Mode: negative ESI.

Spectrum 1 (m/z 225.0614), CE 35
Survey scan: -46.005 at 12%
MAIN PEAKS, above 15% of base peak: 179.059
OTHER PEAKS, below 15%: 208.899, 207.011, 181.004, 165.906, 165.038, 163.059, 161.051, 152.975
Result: Ion formula C7H13O8-; adduct and structure open. Retention 32.0 min.

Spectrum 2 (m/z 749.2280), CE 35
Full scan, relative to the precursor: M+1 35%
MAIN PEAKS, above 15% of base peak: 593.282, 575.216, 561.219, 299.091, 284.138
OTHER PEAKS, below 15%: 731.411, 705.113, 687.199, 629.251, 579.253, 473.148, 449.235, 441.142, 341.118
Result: Candidate ion formulas, none certain: C29H42N4O17P- (82% of fragment height). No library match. Retention 52.9 min.

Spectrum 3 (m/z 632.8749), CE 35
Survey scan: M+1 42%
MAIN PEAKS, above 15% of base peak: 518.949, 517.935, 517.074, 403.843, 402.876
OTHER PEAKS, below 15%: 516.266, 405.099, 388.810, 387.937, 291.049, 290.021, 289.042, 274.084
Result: Reads as inorganic or metal-containing ion. Retention 9.7 min.

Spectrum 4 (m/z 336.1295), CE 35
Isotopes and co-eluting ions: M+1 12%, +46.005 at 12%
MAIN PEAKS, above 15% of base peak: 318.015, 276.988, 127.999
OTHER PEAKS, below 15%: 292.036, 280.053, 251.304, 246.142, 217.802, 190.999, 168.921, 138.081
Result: Candidate ion formulas, none certain: C13H22NO9- (26% of fragment height). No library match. Retention 21.1 min.

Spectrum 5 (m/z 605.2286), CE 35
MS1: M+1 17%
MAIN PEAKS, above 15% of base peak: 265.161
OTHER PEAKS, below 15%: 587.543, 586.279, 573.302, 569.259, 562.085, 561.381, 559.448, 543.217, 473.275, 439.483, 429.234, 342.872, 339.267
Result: Candidate ion formulas, none certain: C36H33N2O7- (41% of fragment height). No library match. Retention 23.3 min.

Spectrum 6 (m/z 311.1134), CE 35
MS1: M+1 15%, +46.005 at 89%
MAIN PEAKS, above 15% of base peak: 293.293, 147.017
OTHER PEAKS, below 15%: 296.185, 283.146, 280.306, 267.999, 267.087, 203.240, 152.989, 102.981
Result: Candidate ion formulas, none certain: C14H14F3N4O- (41% of fragment height). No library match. Retention 43.4 min.

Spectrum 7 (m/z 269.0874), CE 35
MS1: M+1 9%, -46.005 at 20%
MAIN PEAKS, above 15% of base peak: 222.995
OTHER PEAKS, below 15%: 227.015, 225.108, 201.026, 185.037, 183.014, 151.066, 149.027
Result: Ion formula probably C9H17O9-. Another ion of the same compound would help confirm this. Much of the strong signal is not assigned to this ion. Retention 10.5 min.

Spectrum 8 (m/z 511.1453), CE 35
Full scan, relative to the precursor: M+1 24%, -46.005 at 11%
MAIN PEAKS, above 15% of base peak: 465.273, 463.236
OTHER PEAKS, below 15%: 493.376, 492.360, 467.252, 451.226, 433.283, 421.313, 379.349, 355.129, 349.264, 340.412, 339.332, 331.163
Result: Ion formula probably C23H27O13-. Much of the strong signal is not assigned to this ion. Retention 35.3 min.

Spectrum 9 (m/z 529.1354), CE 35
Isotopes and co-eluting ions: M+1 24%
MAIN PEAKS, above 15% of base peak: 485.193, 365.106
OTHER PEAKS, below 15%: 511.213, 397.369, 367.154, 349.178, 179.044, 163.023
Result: Ion formula probably C26H25O12-. Another ion of the same compound would help confirm this. Retention 53.6 min.

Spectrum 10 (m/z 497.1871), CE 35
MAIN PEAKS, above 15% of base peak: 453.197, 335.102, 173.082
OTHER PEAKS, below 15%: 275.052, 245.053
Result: Losses from the precursor: CO2 to 453.197. Candidate ion formulas, none certain: C23H34N2O6PS- (100% of fragment height). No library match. The spectrum may be mixed. Retention 36.4 min.

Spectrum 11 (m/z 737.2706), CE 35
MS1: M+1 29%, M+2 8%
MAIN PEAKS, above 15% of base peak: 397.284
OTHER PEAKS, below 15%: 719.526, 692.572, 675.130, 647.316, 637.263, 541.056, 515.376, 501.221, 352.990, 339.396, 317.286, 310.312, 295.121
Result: Candidate ion formulas, none certain: C41H41N2O11- (60% of fragment height). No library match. Retention 25.3 min.

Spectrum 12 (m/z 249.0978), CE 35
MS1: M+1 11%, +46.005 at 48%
MAIN PEAKS, above 15% of base peak: 202.814, 161.010 [C5H5O6- (loss of C5H12O)]
OTHER PEAKS, below 15%: 234.906, 231.213, 219.193, 206.139, 204.972, 190.984, 187.053, 177.160, 113.124, 96.999, 95.028, 80.884
Result: Ion formula probably C10H17O7-. Retention 29.3 min.
Possible structures for C8H14O5 [M+CH3COO]- (probability): CCOC(=O)CC(O)C(=O)OCC 19% | not listed 81%

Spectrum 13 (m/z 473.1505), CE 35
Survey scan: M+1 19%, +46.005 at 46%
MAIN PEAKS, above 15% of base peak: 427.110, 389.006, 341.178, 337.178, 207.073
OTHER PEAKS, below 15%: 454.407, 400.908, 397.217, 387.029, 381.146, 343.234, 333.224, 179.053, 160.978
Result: Losses from the precursor: C2H6O to 427.110. Candidate ion formulas, none certain: C28H23F2N2OS- (56% of fragment height). The first would be C28H24F2N2OS as [M-H]-. If C28H23F2N2OS-: assigned ions: 427.110 C26H17F2N2S-, 207.073 C11H9F2N2-. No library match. Retention 20.0 min.

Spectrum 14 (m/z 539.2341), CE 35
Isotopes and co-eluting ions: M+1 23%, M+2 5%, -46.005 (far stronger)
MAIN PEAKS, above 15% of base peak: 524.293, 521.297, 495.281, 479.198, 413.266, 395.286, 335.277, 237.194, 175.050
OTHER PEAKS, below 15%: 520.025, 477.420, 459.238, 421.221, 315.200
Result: Ion formula probably C23H39O14-. Another ion of the same compound would help confirm this. Much of the strong signal is not assigned to this ion. Retention 51.4 min.

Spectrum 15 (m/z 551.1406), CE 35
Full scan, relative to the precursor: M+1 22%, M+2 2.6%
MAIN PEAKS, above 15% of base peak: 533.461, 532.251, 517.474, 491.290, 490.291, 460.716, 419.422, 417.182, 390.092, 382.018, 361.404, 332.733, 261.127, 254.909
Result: Ion formula probably C25H27O14-. Much of the strong signal is not assigned to this ion. Retention 49.9 min.

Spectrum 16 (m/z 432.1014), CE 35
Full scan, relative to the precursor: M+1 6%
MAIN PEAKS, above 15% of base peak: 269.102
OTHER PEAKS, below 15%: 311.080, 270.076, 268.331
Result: Ion formula probably C21H19O10-. The selected precursor is its M+1 isotope peak. Retention 47.4 min.

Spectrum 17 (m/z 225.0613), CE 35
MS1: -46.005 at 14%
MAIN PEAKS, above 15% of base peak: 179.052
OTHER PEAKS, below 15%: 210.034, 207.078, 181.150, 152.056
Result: Ion formula probably C7H13O8-. Much of the strong signal is not assigned to this ion. Retention 27.1 min.

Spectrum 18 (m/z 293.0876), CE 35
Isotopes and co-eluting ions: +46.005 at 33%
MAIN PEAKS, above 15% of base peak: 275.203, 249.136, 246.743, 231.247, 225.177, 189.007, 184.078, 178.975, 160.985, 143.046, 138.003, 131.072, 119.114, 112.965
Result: Formula: undetermined. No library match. Retention 29.4 min.

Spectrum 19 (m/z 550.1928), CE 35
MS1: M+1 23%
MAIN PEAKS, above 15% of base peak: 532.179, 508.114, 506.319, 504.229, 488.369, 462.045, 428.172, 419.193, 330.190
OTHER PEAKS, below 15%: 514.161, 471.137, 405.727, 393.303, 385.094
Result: Ion formula probably C26H32NO12-. Much of the strong signal is not assigned to this ion. Retention 32.0 min.

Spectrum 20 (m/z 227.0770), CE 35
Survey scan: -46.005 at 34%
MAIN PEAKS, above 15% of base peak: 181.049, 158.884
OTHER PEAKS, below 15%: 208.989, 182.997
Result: Ion formula C7H15O8-; adduct and structure open. Another ion of the same compound would help confirm this. Much of the strong signal is not assigned to this ion. Retention 10.5 min.

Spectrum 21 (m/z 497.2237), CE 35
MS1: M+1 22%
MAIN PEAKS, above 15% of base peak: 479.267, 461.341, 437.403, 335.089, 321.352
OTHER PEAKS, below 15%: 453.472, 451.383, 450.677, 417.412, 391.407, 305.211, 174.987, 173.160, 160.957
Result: Ion formula probably C21H37O13-. Much of the strong signal is not assigned to this ion. Retention 37.0 min.

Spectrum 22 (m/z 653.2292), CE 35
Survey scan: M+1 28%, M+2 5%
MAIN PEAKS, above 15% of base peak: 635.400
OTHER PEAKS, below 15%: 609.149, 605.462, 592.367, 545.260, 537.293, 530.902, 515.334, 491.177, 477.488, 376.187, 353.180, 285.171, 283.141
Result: Ion formula probably C27H41O18-. Much of the strong signal is not assigned to this ion. Retention 34.5 min.

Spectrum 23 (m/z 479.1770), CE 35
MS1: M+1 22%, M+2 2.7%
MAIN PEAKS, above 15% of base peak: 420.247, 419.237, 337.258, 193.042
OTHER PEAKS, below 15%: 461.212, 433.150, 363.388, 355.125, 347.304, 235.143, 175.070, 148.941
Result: Ion formula probably C18H32NaO13-. Another ion of the same compound would help confirm this. Much of the strong signal is not assigned to this ion. Retention 32.0 min.

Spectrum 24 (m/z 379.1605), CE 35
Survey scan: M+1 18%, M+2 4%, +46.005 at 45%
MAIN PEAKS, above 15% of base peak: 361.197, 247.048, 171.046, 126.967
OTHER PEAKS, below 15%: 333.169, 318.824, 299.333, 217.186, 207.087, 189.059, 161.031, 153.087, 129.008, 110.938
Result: Ion formula C16H27O10-; adduct and structure open. This scan alone may not settle the call. Much of the strong signal is not assigned to this ion. Retention 36.8 min.

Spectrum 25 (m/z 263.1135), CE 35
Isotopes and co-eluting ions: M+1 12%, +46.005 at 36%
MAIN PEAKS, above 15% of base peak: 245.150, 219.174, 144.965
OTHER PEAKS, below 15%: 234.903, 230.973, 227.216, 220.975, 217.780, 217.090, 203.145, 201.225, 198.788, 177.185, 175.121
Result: Ion formula probably C11H19O7-. This scan alone may not settle the call. Much of the strong signal is not assigned to this ion. Retention 31.4 min.

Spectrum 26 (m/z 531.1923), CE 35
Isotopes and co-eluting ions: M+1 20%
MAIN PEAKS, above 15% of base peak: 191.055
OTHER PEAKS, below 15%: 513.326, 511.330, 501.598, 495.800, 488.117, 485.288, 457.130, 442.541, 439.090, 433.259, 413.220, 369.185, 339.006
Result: Candidate ion formulas, none certain: C31H29F2N2O2S- (41% of fragment height); C28H30F3N2O3S- (40% of fragment height). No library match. Retention 23.1 min.

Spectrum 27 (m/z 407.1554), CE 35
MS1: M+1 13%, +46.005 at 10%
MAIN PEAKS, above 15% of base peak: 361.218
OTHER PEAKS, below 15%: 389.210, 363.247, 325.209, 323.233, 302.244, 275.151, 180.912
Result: Ion formula probably C17H27O11-. Much of the strong signal is not assigned to this ion. Retention 27.0 min.

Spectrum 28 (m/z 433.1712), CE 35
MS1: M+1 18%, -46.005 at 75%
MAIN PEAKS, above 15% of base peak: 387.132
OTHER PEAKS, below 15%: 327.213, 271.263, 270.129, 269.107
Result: Ion formula probably C19H29O11-. Retention 44.8 min.

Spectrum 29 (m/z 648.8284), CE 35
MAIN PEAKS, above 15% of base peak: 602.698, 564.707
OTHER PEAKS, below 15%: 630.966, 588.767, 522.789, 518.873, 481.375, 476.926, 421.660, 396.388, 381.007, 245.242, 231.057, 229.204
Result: Reads as inorganic or metal-containing ion. Retention 11.7 min.

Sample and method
Listed for the study as a whole: Petroselinum crispum, blank sample
Acquired on: LTQ-FT (Thermo Fisher Scientific)
This injection: organism: Petroselinum crispum; treatment: cultivation shelf grown; cultivar: Paramount; tissue: shoot
Study: LC-MS analysis of parsley
Accession: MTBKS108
